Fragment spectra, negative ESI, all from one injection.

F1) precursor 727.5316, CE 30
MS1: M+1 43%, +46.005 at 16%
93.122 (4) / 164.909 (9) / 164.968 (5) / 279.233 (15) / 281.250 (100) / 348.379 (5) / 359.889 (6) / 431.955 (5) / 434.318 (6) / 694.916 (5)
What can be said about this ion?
Best ion formula, uncertain: C41H76O8P-. A better scan would help confirm this. Retention time: 925 s.

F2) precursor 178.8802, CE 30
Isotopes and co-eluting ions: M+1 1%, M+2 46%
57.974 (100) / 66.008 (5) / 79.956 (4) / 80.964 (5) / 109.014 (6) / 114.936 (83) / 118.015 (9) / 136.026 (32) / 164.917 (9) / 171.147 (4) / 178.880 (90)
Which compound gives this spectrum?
Likely inorganic or metal-containing ion. Estimated probability 0.80. Retention time: 926 s.

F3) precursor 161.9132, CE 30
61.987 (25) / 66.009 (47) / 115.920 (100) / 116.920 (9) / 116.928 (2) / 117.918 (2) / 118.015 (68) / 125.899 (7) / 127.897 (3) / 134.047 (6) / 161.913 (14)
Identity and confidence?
Likely inorganic or metal-containing ion. Estimated probability 0.80. The spectrum may be mixed. Retention time: 926 s.

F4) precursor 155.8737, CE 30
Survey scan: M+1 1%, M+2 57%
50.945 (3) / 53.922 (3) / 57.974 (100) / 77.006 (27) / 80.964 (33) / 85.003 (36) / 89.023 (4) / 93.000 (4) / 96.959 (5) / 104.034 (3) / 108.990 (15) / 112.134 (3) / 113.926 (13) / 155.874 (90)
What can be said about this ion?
Likely inorganic or metal-containing ion. A better scan would help confirm this. Estimated probability 0.78. Retention time: 927 s.

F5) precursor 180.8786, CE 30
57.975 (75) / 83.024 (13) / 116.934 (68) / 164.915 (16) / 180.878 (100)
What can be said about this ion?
Likely inorganic or metal-containing ion. A better scan would help confirm this. Estimated probability 0.78. Retention time: 928 s.

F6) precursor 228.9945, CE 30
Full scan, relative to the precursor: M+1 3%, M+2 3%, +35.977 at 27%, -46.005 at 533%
61.987 (26) / 68.995 (18) "CF3-" / 112.985 (100) "C2F3O2-" / 164.863 (22) / 164.918 (31)
Best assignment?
Best ion formula, uncertain: C4H3F6O4-. Estimated probability 0.83. Retention time: 929 s.

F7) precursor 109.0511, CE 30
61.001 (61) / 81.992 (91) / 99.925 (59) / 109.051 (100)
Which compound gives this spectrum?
Best ion formula, uncertain: C3H9O4-. A better scan would help confirm this. The spectrum may be mixed. Retention time: 929 s.

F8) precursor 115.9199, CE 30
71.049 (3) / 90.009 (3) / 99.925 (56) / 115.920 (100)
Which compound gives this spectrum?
Likely inorganic or metal-containing ion. Estimated probability 0.80. Retention time: 930 s.

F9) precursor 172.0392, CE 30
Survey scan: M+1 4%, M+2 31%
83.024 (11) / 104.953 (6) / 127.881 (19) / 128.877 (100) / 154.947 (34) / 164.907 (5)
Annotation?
Likely inorganic or metal-containing ion. A better scan would help confirm this. Estimated probability 0.78. Retention time: 930 s.

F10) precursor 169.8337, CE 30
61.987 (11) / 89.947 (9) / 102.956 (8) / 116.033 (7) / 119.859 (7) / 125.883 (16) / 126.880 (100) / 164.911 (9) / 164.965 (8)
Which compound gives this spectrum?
Likely inorganic or metal-containing ion. Estimated probability 0.80. Retention time: 930 s.

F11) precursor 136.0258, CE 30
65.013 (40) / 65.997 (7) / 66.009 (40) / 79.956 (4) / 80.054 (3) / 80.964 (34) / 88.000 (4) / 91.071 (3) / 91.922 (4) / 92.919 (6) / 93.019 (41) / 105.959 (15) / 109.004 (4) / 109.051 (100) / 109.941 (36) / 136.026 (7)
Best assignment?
Best ion formula, uncertain: C4H2N5O-. A better scan would help confirm this. The spectrum may be mixed. Retention time: 930 s.

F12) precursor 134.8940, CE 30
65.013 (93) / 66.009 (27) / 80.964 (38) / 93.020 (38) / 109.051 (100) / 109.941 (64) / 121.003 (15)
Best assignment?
Likely inorganic or metal-containing ion. A better scan would help confirm this. Estimated probability 0.77. Retention time: 931 s.

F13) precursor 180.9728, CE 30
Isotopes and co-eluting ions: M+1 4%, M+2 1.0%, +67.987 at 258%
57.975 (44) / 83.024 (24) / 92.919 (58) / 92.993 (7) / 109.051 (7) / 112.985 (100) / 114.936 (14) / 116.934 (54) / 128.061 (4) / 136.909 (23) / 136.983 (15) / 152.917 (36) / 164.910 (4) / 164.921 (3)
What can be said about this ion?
Likely inorganic or metal-containing ion. Estimated probability 0.80. Retention time: 931 s.

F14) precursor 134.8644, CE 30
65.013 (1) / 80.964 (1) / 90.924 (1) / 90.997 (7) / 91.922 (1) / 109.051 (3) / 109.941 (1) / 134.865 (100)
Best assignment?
Likely inorganic or metal-containing ion. A better scan would help confirm this. Estimated probability 0.75. Retention time: 932 s.

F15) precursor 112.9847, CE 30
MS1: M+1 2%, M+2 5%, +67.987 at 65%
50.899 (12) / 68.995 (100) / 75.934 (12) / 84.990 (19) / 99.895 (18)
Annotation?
Mass differences fit CO to 84.990, CO2 to 68.995. Retention time: 933 s.

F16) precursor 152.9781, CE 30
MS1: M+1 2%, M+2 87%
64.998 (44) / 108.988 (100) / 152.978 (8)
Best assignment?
Likely inorganic or metal-containing ion. Estimated probability 0.80. Retention time: 935 s.

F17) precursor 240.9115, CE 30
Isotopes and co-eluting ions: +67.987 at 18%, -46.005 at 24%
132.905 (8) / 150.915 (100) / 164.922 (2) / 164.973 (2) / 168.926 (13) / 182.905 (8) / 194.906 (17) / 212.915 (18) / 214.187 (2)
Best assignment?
Likely inorganic or metal-containing ion. Estimated probability 0.80. Retention time: 937 s.

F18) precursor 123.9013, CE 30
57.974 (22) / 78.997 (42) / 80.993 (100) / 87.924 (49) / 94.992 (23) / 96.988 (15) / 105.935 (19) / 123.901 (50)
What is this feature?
Likely inorganic or metal-containing ion. Estimated probability 0.80. Retention time: 938 s.

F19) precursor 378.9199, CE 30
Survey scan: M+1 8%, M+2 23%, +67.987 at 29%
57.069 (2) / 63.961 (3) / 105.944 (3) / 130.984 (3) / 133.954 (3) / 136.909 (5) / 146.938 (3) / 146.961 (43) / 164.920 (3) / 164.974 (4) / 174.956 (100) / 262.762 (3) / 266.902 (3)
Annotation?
Likely inorganic or metal-containing ion. A better scan would help confirm this. Estimated probability 0.78. Retention time: 938 s.

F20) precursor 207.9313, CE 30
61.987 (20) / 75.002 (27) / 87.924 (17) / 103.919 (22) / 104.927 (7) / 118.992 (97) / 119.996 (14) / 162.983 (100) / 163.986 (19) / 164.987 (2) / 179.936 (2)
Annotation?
Likely inorganic or metal-containing ion. Estimated probability 0.80. The spectrum may be mixed. Retention time: 939 s.

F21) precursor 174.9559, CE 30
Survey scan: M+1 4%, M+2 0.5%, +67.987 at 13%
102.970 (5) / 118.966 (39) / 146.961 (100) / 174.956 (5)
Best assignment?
Likely inorganic or metal-containing ion. Estimated probability 0.80. Retention time: 939 s.

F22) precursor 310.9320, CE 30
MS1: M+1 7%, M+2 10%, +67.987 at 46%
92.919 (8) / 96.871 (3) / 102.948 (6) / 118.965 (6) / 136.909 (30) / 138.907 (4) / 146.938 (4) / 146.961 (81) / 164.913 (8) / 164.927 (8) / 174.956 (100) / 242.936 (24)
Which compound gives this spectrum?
Likely inorganic or metal-containing ion. Estimated probability 0.80. Retention time: 940 s.

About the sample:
Species: Homo sapiens
Instrument: Thermo Q Exactive Orbitrap
Treatment: normoxia (control)
Method: negative mode, reversed phase
Time: 24 h
Material: cultured cells
Strain: T24 bladder cancer cell line
Sample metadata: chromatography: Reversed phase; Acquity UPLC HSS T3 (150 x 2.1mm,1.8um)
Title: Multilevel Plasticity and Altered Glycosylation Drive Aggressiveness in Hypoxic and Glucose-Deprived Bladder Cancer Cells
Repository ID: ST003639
